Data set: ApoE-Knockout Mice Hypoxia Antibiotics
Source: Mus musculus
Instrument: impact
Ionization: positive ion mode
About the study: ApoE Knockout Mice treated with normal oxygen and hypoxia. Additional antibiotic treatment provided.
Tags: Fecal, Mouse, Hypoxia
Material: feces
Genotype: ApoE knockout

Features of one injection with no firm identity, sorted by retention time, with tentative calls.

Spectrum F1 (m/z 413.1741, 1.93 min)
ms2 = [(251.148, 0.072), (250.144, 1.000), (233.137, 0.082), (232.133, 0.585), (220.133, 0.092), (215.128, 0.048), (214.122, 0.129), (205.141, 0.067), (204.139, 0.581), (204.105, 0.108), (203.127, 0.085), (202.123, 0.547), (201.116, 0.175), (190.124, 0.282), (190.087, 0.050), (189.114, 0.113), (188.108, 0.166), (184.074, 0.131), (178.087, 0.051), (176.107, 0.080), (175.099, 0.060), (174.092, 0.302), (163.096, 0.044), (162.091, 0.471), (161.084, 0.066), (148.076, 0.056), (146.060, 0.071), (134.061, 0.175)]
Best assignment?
Best ion formula, uncertain: C19H29N2O6S+. A better scan would help confirm this.
Annotated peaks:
  m/z 134.061 C8H8NO+
  m/z 146.060 C9H8NO+
  m/z 148.076 C9H10NO+
  m/z 162.091 C10H12NO+
  m/z 174.092 C11H12NO+
  m/z 176.107 C11H14NO+
  m/z 184.074 C9H12O4+•
  m/z 189.114 C12H15NO+•
  m/z 190.087 C11H12NO2+
  m/z 202.123 C13H16NO+
  m/z 204.105 C9H18NO2S+
  m/z 214.122 C14H16NO+
  m/z 220.133 C13H18NO2+
  m/z 232.133 C14H18NO2+
  m/z 250.144 C14H20NO3+

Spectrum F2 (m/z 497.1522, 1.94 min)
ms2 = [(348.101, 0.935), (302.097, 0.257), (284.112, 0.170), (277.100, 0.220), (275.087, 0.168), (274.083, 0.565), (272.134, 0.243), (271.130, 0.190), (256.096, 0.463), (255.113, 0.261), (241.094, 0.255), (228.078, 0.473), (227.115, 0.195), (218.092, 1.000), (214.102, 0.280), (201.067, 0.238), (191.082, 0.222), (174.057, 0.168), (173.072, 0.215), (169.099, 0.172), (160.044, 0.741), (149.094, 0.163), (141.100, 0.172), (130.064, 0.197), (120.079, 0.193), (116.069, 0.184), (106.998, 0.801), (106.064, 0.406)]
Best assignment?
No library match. No confident formula. Small ions: 130.064 C9H8N+.

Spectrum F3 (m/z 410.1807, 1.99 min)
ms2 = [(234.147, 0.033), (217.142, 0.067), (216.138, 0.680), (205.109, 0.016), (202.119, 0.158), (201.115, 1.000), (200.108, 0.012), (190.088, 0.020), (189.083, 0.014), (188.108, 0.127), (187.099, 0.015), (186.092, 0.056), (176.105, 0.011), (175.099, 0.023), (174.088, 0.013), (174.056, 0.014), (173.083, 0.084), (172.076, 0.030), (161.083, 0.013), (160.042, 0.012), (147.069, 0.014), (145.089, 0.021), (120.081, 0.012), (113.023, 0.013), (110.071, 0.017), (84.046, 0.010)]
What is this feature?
Best ion formula, uncertain: C20H28NO8+. A better scan would help confirm this.
Annotated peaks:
  m/z 186.092 C12H12NO+
  m/z 201.115 C13H15NO+•
  m/z 216.138 C14H18NO+

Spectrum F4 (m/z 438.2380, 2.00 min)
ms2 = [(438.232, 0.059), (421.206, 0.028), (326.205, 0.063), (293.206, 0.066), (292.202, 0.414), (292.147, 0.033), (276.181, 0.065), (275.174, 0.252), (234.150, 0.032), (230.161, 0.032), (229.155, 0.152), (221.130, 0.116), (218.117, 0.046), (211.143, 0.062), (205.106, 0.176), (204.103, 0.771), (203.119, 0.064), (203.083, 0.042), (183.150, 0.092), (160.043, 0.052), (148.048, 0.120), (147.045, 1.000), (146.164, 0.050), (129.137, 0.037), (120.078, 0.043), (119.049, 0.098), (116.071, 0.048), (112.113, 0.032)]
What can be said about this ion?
Likely Dicoumaroyl Spermidine, O=C(C=Cc1ccc(O)cc1)NCCCCNCCCNC(=O)C=Cc1ccc(O)cc1 (C25H31N3O4, [M+H]+).
Annotated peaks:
  m/z 116.071 C5H10NO2+
  m/z 119.049 C8H7O+ (piece *C=Cc1ccc(O)cc1)
  m/z 146.164 C7H20N3+
  m/z 147.045 C9H7O2+ coumaroyl acylium
  m/z 204.103 C12H14NO2+ (piece *CCCNC(=O)C=Cc1ccc(O)cc1)
  m/z 218.117 C13H16NO2+ (piece *CCCCNC(=O)C=Cc1ccc(O)cc1)
  m/z 229.155 C11H21N2O3+
  m/z 275.174 C16H23N2O2+
  m/z 292.202 C16H26N3O2+
Possible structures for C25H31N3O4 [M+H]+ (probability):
  Dicoumaroyl Spermidine, O=C(C=Cc1ccc(O)cc1)NCCCCNCCCNC(=O)C=Cc1ccc(O)cc1 (76%)
  O=C1CC(c2ccc(O)cc2)NCCCN(C(=O)C=Cc2ccc(O)cc2)CCCCN1 (7%)
  not listed (17%)

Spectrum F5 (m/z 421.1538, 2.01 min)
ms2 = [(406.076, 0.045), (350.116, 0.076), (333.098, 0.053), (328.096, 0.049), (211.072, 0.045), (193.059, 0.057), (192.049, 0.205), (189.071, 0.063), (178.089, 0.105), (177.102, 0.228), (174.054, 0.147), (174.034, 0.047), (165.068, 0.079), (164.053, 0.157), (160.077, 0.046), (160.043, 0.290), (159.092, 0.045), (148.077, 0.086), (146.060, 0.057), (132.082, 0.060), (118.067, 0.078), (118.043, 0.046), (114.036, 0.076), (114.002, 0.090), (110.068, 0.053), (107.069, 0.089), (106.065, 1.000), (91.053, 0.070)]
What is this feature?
[M+H]+ of C19H24N4O5S; a weak lead is CC(N)C(=O)NC(C(=O)NC1C(=O)N2C1SC(C)(C)C2C(=O)O)c1ccccc1 or something close to it. Class: Peptidomimetics.
Annotated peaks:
  m/z 91.053 C7H7+
  m/z 106.065 C7H8N+
  m/z 118.043 C3H8N3S+
  m/z 118.067 C5H12NS+
  m/z 132.082 C9H10N+
  m/z 146.060 C9H8NO+
  m/z 159.092 C10H11N2+
  m/z 160.043 C6H10NO2S+
  m/z 165.068 C5H13N2O2S+
  m/z 174.054 C10H8NO2+
  m/z 177.102 C10H13N2O+
  m/z 178.089 C7H16NO2S+
  m/z 211.072 C9H11N2O4+
  m/z 328.096 C13H18N3O5S+
  m/z 350.116 C16H20N3O4S+
Possible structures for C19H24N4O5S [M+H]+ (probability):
  CC(N)C(=O)NC(C(=O)NC1C(=O)N2C1SC(C)(C)C2C(=O)O)c1ccccc1 (58%)
  not listed (42%)

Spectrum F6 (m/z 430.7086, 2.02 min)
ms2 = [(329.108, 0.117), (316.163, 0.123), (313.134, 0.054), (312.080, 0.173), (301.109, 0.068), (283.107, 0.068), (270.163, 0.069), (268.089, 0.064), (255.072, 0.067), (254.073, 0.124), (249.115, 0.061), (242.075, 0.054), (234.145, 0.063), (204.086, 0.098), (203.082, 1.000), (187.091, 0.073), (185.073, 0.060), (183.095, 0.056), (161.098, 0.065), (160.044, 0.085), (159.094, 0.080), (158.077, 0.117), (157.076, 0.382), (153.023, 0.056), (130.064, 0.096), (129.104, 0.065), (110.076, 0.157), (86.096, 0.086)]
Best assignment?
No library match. No confident formula. Small ions: 157.076 C10H9N2+, 86.096 C5H12N+.

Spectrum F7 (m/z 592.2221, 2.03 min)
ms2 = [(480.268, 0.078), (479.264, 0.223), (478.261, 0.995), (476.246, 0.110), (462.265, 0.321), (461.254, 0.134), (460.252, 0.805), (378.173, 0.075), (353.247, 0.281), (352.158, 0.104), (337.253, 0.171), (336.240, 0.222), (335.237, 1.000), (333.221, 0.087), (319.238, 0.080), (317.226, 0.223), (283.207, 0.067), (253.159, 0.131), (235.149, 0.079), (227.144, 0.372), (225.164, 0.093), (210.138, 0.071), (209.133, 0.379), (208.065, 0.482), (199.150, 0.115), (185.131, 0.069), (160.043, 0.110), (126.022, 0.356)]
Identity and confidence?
Best ion formula, uncertain: C26H42NO10S2+. Class: Steroids and steroid derivatives. A better scan would help confirm this.
Annotated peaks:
  m/z 126.022 C2H8NO3S+
  m/z 160.043 C6H10NO2S+
  m/z 225.164 C17H21+
  m/z 227.144 C16H19O+
  m/z 253.159 C18H21O+
  m/z 317.226 C24H29+
  m/z 333.221 C24H29O+
  m/z 335.237 C24H31O+
  m/z 337.253 C24H33O+
  m/z 352.158 C18H26NO4S+
  m/z 353.247 C24H33O2+
  m/z 378.173 C20H28NO4S+
  m/z 460.252 C22H38NO9+
  m/z 476.246 C22H38NO10+

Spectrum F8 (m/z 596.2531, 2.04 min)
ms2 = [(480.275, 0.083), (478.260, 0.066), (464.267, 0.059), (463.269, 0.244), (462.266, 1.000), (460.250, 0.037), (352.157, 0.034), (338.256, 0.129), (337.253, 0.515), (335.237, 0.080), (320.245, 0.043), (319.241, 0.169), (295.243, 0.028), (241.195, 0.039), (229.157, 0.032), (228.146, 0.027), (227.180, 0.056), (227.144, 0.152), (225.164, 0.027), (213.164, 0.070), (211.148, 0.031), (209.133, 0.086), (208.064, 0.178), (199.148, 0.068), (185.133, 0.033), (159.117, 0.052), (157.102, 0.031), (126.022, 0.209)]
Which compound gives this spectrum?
Ion formula C26H46NO10S2+; adduct and structure open.

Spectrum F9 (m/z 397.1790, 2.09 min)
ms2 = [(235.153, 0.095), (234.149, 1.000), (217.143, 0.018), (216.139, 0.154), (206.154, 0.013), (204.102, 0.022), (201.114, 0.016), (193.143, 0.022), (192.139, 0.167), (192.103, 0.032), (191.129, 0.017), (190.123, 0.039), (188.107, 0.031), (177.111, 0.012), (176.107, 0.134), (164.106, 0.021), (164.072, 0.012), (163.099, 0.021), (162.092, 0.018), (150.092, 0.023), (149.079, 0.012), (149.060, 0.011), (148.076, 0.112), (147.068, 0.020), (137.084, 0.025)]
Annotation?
Best ion formula, uncertain: C19H29N2O5S+.
Annotated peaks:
  m/z 148.076 C9H10NO+
  m/z 176.107 C11H14NO+
  m/z 192.139 C12H18NO+
  m/z 216.139 C14H18NO+
  m/z 234.149 C14H20NO2+

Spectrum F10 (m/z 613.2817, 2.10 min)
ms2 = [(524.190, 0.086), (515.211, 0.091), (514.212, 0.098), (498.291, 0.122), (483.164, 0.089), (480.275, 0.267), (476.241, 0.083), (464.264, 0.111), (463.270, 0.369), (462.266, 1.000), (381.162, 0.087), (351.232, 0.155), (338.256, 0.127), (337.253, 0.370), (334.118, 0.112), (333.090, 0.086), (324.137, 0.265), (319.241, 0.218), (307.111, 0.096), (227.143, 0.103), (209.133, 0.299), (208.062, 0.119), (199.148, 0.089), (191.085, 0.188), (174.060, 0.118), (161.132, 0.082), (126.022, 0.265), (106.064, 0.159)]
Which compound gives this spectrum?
[M+NH4]+ of C26H45NO10S2; a weak lead is 3-Sulfocholyltaurine, CC(CCC(=O)NCCS(=O)(=O)O)C1CCC2C3C(O)CC4CC(OS(=O)(=O)O)CCC4(C)C3CC(O)C12C or something close to it. Class: Steroids and steroid derivatives.
Annotated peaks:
  m/z 106.064 C7H8N+
  m/z 126.022 C2H8NO3S+
  m/z 161.132 C12H17+
  m/z 199.148 C15H19+
  m/z 208.062 C13H8N2O+•
  m/z 209.133 C16H17+
  m/z 227.143 C16H19O+
  m/z 324.137 C23H18NO+
  m/z 334.118 C13H22N2O6S+•
  m/z 337.253 C24H33O+
  m/z 464.264 C25H38NO7+
  m/z 498.291 C23H48NO6S2+
  m/z 514.212 C21H40NO9S2+

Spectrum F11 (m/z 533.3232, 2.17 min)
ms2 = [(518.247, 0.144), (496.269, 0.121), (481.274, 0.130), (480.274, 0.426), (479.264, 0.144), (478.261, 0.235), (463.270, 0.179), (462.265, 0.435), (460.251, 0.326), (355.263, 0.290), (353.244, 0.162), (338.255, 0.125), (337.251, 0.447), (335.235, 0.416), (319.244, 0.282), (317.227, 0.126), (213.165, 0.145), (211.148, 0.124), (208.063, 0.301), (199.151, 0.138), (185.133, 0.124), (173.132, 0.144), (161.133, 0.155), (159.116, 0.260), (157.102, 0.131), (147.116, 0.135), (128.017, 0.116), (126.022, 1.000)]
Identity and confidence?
Best ion formula, uncertain: C26H49N2O7S+. Class: Steroids and steroid derivatives.
Annotated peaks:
  m/z 126.022 C2H8NO3S+
  m/z 147.116 C11H15+
  m/z 157.102 C12H13+
  m/z 159.116 C12H15+
  m/z 161.133 C12H17+
  m/z 173.132 C13H17+
  m/z 185.133 C14H17+
  m/z 199.151 C12H23S+
  m/z 208.063 C7H14NO4S+
  m/z 211.148 C16H19+
  m/z 319.244 C21H35S+
  m/z 335.235 C16H35N2O3S+
  m/z 337.251 C16H37N2O3S+
  m/z 353.244 C19H33N2O4+
  m/z 355.263 C24H35O2+
  m/z 462.265 C26H40NO4S+
  m/z 481.274 C25H41N2O5S+

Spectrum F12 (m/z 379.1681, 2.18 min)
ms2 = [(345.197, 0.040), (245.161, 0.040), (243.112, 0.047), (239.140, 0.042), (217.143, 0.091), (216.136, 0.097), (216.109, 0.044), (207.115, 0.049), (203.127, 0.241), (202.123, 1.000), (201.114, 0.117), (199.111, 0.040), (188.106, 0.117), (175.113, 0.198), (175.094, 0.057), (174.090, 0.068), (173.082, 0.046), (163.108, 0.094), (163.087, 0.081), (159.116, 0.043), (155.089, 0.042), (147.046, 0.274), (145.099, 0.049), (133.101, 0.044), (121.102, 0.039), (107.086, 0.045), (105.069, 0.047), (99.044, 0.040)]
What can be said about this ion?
Best ion formula, uncertain: C19H27N2O4S+.
Annotated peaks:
  m/z 99.044 C5H7O2+
  m/z 105.069 C8H9+
  m/z 107.086 C8H11+
  m/z 133.101 C10H13+
  m/z 155.089 C9H15S+
  m/z 159.116 C12H15+
  m/z 163.087 C9H11N2O+
  m/z 163.108 C6H15N2O3+
  m/z 174.090 C11H12NO+
  m/z 188.106 C12H14NO+
  m/z 201.114 C13H15NO+•
  m/z 202.123 C13H16NO+
  m/z 207.115 C8H19N2O2S+
  m/z 217.143 C11H21O4+
  m/z 243.112 C14H15N2O2+

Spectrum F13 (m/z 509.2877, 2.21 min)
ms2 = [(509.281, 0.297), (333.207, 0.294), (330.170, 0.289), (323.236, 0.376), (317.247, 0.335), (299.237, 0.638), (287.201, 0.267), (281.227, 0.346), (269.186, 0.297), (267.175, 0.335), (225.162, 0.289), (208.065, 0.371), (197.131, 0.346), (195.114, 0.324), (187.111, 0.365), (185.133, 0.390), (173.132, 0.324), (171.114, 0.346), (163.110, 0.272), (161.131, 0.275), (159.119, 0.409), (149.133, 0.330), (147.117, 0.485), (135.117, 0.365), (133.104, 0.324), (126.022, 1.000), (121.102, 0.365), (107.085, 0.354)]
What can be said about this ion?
Likely formula C23H44N2O8S ([M+H]+, ion C23H45N2O8S+). Class: Fatty Acyls. A better scan would help confirm this.
Annotated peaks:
  m/z 107.085 C8H11+
  m/z 121.102 C9H13+
  m/z 126.022 C2H8NO3S+
  m/z 133.104 C7H17S+
  m/z 135.117 C10H15+
  m/z 147.117 C11H15+
  m/z 149.133 C11H17+
  m/z 159.119 C9H19S+
  m/z 173.132 C13H17+
  m/z 187.111 C13H15O+
  m/z 197.131 C15H17+
  m/z 267.175 C19H23O+
  m/z 269.186 C14H25N2O3+
  m/z 299.237 C21H31O+
  m/z 317.247 C21H33O2+
  m/z 323.236 C15H35N2O3S+
  m/z 333.207 C20H29O4+
Possible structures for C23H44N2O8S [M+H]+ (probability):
  C[N+](C)(C)CC(CC(=O)[O-])OC(=O)CCCCCCCCCCCCC(=O)NCCS(=O)(=O)O (in silico) (18%)
  not listed (82%)

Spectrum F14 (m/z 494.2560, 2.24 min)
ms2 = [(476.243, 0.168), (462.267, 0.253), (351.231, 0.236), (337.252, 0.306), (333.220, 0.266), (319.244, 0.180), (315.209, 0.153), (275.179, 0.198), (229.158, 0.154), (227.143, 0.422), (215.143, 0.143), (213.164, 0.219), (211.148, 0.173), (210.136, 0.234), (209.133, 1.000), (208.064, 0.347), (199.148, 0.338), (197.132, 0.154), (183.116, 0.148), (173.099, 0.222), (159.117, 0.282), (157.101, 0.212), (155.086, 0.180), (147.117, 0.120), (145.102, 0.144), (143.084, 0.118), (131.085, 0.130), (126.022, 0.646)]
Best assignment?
Best ion formula, uncertain: C26H40NO6S+.
Annotated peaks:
  m/z 126.022 C2H8NO3S+
  m/z 131.085 C10H11+
  m/z 147.117 C11H15+
  m/z 155.086 C12H11+
  m/z 157.101 C12H13+
  m/z 159.117 C12H15+
  m/z 173.099 C9H17OS+
  m/z 183.116 C14H15+
  m/z 197.132 C15H17+
  m/z 199.148 C15H19+
  m/z 208.064 C7H14NO4S+
  m/z 211.148 C16H19+
  m/z 213.164 C16H21+
  m/z 215.143 C15H19O+
  m/z 227.143 C16H19O+
  m/z 229.158 C16H21O+
  m/z 319.244 C21H35S+
  m/z 333.220 C24H29O+
  m/z 337.252 C24H33O+
  m/z 351.231 C24H31O2+

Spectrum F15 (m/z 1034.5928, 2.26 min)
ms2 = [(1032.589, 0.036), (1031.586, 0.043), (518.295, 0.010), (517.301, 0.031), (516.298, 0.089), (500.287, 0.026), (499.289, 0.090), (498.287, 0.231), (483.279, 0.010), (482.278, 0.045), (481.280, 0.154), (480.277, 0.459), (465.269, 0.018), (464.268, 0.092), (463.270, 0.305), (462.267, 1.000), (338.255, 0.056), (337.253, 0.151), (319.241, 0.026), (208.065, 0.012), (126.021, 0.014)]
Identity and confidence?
Best ion formula, uncertain: C46H92N5O16S2+. This ion alone may not settle the call.

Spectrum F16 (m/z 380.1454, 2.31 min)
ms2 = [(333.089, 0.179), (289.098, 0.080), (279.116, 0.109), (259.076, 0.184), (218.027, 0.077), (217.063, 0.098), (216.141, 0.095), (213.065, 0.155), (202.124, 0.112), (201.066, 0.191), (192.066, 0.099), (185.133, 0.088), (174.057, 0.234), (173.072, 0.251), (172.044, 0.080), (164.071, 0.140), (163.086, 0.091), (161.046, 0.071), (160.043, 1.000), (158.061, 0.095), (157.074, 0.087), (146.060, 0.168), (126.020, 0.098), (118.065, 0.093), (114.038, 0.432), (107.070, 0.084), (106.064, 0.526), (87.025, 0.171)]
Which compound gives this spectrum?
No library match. No confident formula. Small ions: 118.065 C8H8N+, 106.064 C7H8N+.

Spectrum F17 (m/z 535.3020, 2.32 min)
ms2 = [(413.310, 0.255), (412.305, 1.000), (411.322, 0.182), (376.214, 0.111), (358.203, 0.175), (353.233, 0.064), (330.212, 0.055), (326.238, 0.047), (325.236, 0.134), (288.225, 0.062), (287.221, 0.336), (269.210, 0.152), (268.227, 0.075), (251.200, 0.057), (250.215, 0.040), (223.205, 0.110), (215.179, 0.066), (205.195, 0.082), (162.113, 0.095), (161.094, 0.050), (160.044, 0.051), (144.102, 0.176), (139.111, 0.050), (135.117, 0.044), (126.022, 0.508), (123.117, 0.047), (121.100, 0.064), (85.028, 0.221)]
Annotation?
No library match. No confident formula. Small ions: 162.113 C7H16NO3+, 144.102 C7H14NO2+, 121.100 C9H13+, 85.028 C4H5O2+.

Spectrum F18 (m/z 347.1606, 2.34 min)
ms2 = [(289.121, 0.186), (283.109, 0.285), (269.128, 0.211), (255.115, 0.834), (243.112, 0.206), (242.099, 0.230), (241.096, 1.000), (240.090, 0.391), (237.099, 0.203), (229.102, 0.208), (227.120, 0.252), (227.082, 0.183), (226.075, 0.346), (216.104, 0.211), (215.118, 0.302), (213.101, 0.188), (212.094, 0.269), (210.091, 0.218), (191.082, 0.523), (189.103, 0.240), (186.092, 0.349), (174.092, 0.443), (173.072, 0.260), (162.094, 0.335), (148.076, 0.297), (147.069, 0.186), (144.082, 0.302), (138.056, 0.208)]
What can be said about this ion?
Best ion formula, uncertain: C18H23N2O5+. A better scan would help confirm this.

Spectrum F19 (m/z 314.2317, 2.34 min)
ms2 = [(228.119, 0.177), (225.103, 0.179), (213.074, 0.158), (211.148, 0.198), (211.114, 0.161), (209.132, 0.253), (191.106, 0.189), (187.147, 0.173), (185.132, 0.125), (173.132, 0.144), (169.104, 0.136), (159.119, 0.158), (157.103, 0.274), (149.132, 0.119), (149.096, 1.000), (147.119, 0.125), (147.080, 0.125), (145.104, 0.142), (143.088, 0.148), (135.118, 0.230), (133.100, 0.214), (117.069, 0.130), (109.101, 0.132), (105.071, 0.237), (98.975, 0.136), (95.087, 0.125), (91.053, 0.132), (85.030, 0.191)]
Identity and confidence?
Best ion formula, uncertain: C17H32NO4+. Some main peaks are unassigned, so the spectrum may be mixed.
